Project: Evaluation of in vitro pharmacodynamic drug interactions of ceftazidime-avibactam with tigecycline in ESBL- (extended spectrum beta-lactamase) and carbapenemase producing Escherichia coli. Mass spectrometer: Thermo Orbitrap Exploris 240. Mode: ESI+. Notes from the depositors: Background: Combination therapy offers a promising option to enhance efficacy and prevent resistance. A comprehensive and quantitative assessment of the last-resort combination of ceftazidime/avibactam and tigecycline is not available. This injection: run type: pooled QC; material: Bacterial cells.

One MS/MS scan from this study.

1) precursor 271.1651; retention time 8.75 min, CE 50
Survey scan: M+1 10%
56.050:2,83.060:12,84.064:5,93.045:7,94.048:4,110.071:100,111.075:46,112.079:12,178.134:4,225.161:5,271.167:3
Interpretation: Ion formula probably C13H23N2O4+. This spectrum alone may not be enough to confirm it.
